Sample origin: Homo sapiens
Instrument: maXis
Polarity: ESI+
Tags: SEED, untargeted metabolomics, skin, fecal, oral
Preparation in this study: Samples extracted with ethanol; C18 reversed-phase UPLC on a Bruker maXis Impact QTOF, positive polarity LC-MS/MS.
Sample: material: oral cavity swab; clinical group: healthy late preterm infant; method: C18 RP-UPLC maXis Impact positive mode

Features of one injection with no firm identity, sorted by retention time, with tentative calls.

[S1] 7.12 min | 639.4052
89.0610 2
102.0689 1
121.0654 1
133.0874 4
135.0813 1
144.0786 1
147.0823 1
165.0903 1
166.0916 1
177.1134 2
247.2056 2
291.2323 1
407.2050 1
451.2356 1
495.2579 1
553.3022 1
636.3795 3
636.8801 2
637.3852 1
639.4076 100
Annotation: Likely Nonoxynol-9, CCCCCCCCCc1ccc(OCCOCCOCCOCCOCCOCCOCCOCCOCCO)cc1 (C33H60O10, [M+Na]+).
Ranked candidates for C33H60O10 [M+Na]+: Nonoxynol-9, CCCCCCCCCc1ccc(OCCOCCOCCOCCOCCOCCOCCOCCOCCO)cc1, p=77%; other, p=23%
Annotated peaks: 89.0610: C4H9O2+ from *CCOCCO; 121.0654: C8H9O+; 133.0874: C6H13O3+ from *CCOCCOCCO; 135.0813: C9H11O+; 147.0823: C10H11O+; 177.1134: C8H17O4+ from *CCOCCOCCOCCO; 407.2050: C20H32NaO7+; 451.2356: C22H36NaO8+; 495.2579: C24H40NaO9+; 553.3022: C27H46NaO10+ (C6H14 lost); 639.4076: C33H60NaO10+ precursor

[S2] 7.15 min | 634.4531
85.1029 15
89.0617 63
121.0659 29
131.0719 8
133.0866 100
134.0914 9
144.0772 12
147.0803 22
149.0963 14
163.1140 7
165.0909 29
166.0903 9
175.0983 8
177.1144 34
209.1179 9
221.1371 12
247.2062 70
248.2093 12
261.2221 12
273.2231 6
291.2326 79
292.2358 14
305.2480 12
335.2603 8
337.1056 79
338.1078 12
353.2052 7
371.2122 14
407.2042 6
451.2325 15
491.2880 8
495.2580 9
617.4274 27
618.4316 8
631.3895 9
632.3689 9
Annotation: [M+NH4]+ of C33H60O10; best candidate, uncertain: Nonoxynol-9, CCCCCCCCCc1ccc(OCCOCCOCCOCCOCCOCCOCCOCCOCCO)cc1. Class: Phenol ethers.
Ranked candidates for C33H60O10 [M+NH4]+: Nonoxynol-9, CCCCCCCCCc1ccc(OCCOCCOCCOCCOCCOCCOCCOCCOCCO)cc1, p=52%; CCC(C)CCC(CC)c1ccc(OCCOCCOCCOCCOCCOCCOCCOCCOCCO)cc1, p=7%; CCC(C)CC(C)(CC)c1ccc(OCCOCCOCCOCCOCCOCCOCCOCCOCCO)cc1, p=6%; CCCCCCC(C)(C)c1ccc(OCCOCCOCCOCCOCCOCCOCCOCCOCCO)cc1, p=5%; other, p=30%
Annotated peaks: 85.1029: C6H13+; 89.0617: C4H9O2+; 121.0659: C8H9O+; 131.0719: C6H11O3+; 133.0866: C6H13O3+; 147.0803: C10H11O+; 149.0963: C10H13O+; 163.1140: C11H15O+; 165.0909: C10H13O2+; 175.0983: C8H15O4+; 177.1144: C8H17O4+; 209.1179: C12H17O3+; 221.1371: C10H21O5+; 247.2062: C17H27O+; 261.2221: C18H29O+; 273.2231: C19H29O+; 291.2326: C19H31O2+; 305.2480: C20H33O2+; 335.2603: C21H35O3+; 491.2880: C24H43O10+; 617.4274: C33H61O10+ (NH3 lost)

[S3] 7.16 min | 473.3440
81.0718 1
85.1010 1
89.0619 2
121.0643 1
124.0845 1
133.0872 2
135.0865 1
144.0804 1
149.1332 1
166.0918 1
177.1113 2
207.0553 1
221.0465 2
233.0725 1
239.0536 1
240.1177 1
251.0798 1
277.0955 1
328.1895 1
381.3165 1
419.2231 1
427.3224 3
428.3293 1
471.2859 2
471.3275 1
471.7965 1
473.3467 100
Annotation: Ion formula probably C26H49O7+. A better scan would help confirm this.

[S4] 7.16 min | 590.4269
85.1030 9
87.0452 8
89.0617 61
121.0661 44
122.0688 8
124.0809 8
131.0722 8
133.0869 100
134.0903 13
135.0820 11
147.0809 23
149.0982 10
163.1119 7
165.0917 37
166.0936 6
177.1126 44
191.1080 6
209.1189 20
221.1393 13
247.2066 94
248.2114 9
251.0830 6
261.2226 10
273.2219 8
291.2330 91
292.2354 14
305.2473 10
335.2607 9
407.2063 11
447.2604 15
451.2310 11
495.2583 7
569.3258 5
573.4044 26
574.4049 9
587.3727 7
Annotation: [M+NH4]+ of C31H56O9; a weak lead is CCCCCCCCCc1ccc(OCCOCCOCCOCCOCCOCCOCCOCCO)cc1 or something close to it. Class: Benzene and substituted derivatives.
Ranked candidates for C31H56O9 [M+NH4]+: CCCCCCC(C)(C)c1ccc(OCCOCCOCCOCCOCCOCCOCCOCCO)cc1, p=19%; CCCCCCCCCc1ccc(OCCOCCOCCOCCOCCOCCOCCOCCO)cc1, p=19%; other, p=62%
Annotated peaks: 85.1030: C6H13+; 87.0452: C4H7O2+; 121.0661: C8H9O+; 131.0722: C6H11O3+; 135.0820: C9H11O+; 147.0809: C10H11O+; 149.0982: C10H13O+; 163.1119: C11H15O+; 165.0917: C10H13O2+; 191.1080: C12H15O2+; 209.1189: C12H17O3+; 247.2066: C17H27O+; 261.2226: C18H29O+; 273.2219: C19H29O+; 291.2330: C19H31O2+; 305.2473: C20H33O2+; 447.2604: C22H39O9+; 573.4044: C31H57O9+ (NH3 lost)

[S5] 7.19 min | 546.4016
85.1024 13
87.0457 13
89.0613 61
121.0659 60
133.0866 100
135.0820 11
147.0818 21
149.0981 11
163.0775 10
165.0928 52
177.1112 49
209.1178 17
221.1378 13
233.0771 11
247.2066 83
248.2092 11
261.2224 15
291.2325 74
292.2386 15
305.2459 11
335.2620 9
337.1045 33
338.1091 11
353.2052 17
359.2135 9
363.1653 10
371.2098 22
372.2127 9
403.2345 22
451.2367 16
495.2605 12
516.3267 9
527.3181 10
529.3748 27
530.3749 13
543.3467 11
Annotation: [M+NH4]+ of C29H52O8; a weak lead is CCCCCCCCCc1ccc(OCCOCCOCCOCCOCCOCCOCCO)cc1 or something close to it. Class: Benzene and substituted derivatives.
Ranked candidates for C29H52O8 [M+NH4]+: CCCCCCCCCc1ccc(OCCOCCOCCOCCOCCOCCOCCO)cc1, p=21%; CCCCCCC(C)(C)c1ccc(OCCOCCOCCOCCOCCOCCOCCO)cc1, p=18%; other, p=61%
Annotated peaks: 85.1024: C6H13+; 87.0457: C4H7O2+; 121.0659: C8H9O+; 135.0820: C9H11O+; 147.0818: C10H11O+; 149.0981: C10H13O+; 163.0775: C10H11O2+; 165.0928: C10H13O2+; 209.1178: C12H17O3+; 247.2066: C17H27O+; 261.2224: C18H29O+; 291.2325: C19H31O2+; 403.2345: C20H35O8+; 529.3748: C29H53O8+ (NH3 lost); 530.3749: C28H52NO8+ (CH4 lost)

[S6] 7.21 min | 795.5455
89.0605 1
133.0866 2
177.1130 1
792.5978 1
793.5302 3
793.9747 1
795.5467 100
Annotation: Ion formula probably C39H80NaO14+. This ion alone may not settle the call.

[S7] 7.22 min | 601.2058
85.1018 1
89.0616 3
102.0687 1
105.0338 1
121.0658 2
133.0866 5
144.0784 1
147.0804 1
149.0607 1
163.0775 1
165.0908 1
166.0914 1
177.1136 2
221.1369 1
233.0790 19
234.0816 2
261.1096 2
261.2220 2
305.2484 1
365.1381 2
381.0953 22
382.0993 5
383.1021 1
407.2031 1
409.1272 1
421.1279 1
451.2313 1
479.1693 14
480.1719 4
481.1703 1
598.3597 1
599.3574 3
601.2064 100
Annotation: Tentative formulas, best first: C27H38O13P+ 0.09. Low-mass fragments fit 89.0616 C4H9O2+.

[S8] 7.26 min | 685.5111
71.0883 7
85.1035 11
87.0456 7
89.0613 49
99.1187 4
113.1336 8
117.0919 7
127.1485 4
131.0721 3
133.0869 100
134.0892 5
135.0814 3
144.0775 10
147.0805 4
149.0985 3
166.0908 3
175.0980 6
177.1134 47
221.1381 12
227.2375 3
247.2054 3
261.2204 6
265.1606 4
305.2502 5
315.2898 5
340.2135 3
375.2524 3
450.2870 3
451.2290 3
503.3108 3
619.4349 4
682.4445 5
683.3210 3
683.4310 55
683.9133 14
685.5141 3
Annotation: Ion C35H73O12+, likely [M+H]+ of C35H72O12; structure open. Class: Organooxygen compounds.
Ranked candidates for C35H72O12 [M+H]+: CCCCCCCCCCCCCOCCOCCOCCOCCOCCOCCOCCOCCOCCOCCOCCO, p=42%; CC(C)CCCCCCCCCCOCCOCCOCCOCCOCCOCCOCCOCCOCCOCCOCCO, p=5%; other, p=53%
Annotated peaks: 87.0456: C4H7O2+; 89.0613: C4H9O2+; 99.1187: C7H15+; 113.1336: C8H17+; 117.0919: C6H13O2+; 133.0869: C6H13O3+; 175.0980: C8H15O4+; 177.1134: C8H17O4+; 221.1381: C10H21O5+; 261.2204: C18H29O+; 305.2502: C20H33O2+; 315.2898: C19H39O3+; 685.5141: C35H73O12+ precursor

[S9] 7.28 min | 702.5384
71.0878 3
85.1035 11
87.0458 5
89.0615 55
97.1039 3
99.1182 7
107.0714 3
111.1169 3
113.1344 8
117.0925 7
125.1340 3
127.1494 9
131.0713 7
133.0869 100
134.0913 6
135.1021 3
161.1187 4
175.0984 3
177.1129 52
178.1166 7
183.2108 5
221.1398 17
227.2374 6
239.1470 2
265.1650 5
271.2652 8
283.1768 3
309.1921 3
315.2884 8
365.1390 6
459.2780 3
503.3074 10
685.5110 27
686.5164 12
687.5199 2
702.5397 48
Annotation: [M+NH4]+ of C35H72O12; a weak lead is CCCCCCCCCCCCCOCCOCCOCCOCCOCCOCCOCCOCCOCCOCCOCCO or something close to it. Class: Organooxygen compounds.
Ranked candidates for C35H72O12 [M+NH4]+: CCCCCCCCCCCCCOCCOCCOCCOCCOCCOCCOCCOCCOCCOCCOCCO, p=41%; CC(C)CCCCCCCCCCOCCOCCOCCOCCOCCOCCOCCOCCOCCOCCOCCO, p=7%; other, p=52%
Annotated peaks: 87.0458: C4H7O2+; 89.0615: C4H9O2+; 99.1182: C7H15+; 113.1344: C8H17+; 117.0925: C6H13O2+; 127.1494: C9H19+; 131.0713: C6H11O3+; 133.0869: C6H13O3+; 177.1129: C8H17O4+; 183.2108: C13H27+; 221.1398: C10H21O5+; 227.2374: C15H31O+; 265.1650: C12H25O6+; 271.2652: C17H35O2+; 315.2884: C19H39O3+; 503.3074: C22H47O12+; 685.5110: C35H73O12+ (NH3 lost); 702.5397: C35H76NO12+ precursor

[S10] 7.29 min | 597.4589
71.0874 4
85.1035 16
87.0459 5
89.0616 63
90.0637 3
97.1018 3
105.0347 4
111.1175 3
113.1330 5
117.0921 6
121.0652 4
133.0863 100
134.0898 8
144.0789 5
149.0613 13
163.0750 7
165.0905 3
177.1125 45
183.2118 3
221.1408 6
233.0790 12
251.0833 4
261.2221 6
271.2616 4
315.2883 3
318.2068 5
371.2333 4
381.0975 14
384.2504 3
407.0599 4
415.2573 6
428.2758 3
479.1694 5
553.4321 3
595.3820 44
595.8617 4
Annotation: Ion C31H65O10+, likely [M+H]+ of C31H64O10; structure open. Class: Organooxygen compounds. A better scan would help confirm this.
Ranked candidates for C31H64O10 [M+H]+: CCCCCCCCCCCCCOCCOCCOCCOCCOCCOCCOCCOCCOCCO, p=23%; CC(C)CCCCCCCCCCOCCOCCOCCOCCOCCOCCOCCOCCOCCO, p=4%; CCCCCCCCCCC(C)COCCOCCOCCOCCOCCOCCOCCOCCOCCO, p=3%; other, p=70%
Annotated peaks: 71.0874: C5H11+; 87.0459: C4H7O2+; 89.0616: C4H9O2+; 105.0347: C7H5O+; 113.1330: C8H17+; 117.0921: C6H13O2+; 133.0863: C6H13O3+; 149.0613: C9H9O2+; 163.0750: C10H11O2+; 177.1125: C8H17O4+; 221.1408: C10H21O5+; 261.2221: C18H29O+; 415.2573: C18H39O10+

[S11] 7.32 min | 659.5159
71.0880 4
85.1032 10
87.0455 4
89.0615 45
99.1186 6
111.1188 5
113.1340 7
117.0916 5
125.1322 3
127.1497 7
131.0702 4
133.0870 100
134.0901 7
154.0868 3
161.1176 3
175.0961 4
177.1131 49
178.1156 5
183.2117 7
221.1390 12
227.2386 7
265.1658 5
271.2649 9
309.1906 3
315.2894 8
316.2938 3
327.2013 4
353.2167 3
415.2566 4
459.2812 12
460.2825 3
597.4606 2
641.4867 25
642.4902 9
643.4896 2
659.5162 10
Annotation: Ion formula probably C39H72NaO6+. This spectrum alone may not be enough to confirm it.
Annotated peaks: 85.1032: C6H13+; 87.0455: C4H7O2+; 99.1186: C7H15+; 111.1188: C8H15+; 113.1340: C8H17+; 117.0916: C6H13O2+; 127.1497: C9H19+; 131.0702: C6H11O3+; 183.2117: C13H27+; 227.2386: C15H31O+; 265.1658: C12H25O6+; 271.2649: C17H35O2+; 315.2894: C19H39O3+

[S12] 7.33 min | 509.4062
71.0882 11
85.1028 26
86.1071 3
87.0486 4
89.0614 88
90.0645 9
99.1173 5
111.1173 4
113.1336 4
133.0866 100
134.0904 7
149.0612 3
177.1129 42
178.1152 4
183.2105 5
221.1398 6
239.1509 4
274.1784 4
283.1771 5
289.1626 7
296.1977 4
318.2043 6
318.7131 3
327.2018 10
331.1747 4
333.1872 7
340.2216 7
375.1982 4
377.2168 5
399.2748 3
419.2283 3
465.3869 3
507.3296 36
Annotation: Ion formula probably C27H57O8+.
Ranked candidates for C27H56O8 [M+H]+: CCCCCCCCCCCCCOCCOCCOCCOCCOCCOCCOCCO, p=21%; CC(C)CCCCCCCCCCOCCOCCOCCOCCOCCOCCOCCO, p=4%; other, p=75%
Annotated peaks: 85.1028: C6H13+; 99.1173: C7H15+; 113.1336: C8H17+; 183.2105: C13H27+; 239.1509: C10H23O6+; 283.1771: C12H27O7+; 327.2018: C14H31O8+

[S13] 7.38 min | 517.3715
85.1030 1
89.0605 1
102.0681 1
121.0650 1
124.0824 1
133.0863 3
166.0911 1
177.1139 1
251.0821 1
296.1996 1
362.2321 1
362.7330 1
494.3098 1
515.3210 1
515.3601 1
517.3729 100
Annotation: [M+Na]+ of C26H54O8; a weak lead is Dodecylheptaglycol, CCCCCCCCCCCCOCCOCCOCCOCCOCCOCCOCCO or something close to it.
Ranked candidates for C26H54O8 [M+Na]+: Dodecylheptaglycol, CCCCCCCCCCCCOCCOCCOCCOCCOCCOCCOCCO, p=66%; other, p=34%
Annotated peaks: 85.1030: C6H13+; 89.0605: C4H9O2+; 121.0650: C8H9O+; 133.0863: C6H13O3+; 177.1139: C8H17O4+; 517.3729: C26H54NaO8+ precursor

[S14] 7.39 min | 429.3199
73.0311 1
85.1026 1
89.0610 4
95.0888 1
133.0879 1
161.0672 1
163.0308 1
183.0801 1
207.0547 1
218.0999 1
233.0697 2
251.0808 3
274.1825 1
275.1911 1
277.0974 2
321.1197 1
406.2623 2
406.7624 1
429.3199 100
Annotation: Low-mass fragments fit 89.0610 C4H9O2+, 85.1026 C6H13+.

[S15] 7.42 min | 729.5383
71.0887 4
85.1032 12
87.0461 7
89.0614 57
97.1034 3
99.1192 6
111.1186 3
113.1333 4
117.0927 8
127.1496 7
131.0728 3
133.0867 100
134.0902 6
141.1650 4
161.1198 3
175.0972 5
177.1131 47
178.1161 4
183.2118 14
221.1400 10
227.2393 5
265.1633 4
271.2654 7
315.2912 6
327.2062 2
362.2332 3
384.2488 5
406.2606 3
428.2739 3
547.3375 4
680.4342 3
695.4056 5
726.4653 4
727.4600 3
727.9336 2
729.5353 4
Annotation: [M+H]+ of C37H76O13; a weak lead is CCCCCCCCCCCCCOCCOCCOCCOCCOCCOCCOCCOCCOCCOCCOCCOCCO or something close to it. Class: Organooxygen compounds.
Ranked candidates for C37H76O13 [M+H]+: CCCCCCCCCCCCCOCCOCCOCCOCCOCCOCCOCCOCCOCCOCCOCCOCCO, p=36%; CC(C)CCCCCCCCCCOCCOCCOCCOCCOCCOCCOCCOCCOCCOCCOCCOCCO, p=6%; CCCCCCC(CCCCC)COCCOCCOCCOCCOCCOCCOCCOCCOCCOCCOCCOCCO, p=5%; CCCCCCCC(CCCCC)OCCOCCOCCOCCOCCOCCOCCOCCOCCOCCOCCOCCO, p=4%; other, p=49%
Annotated peaks: 85.1032: C6H13+; 87.0461: C4H7O2+; 89.0614: C4H9O2+; 113.1333: C8H17+; 117.0927: C6H13O2+; 127.1496: C9H19+; 133.0867: C6H13O3+; 175.0972: C8H15O4+; 177.1131: C8H17O4+; 183.2118: C13H27+; 221.1400: C10H21O5+; 227.2393: C15H31O+; 271.2654: C17H35O2+; 315.2912: C19H39O3+; 547.3375: C24H51O13+; 729.5353: C37H77O13+ precursor
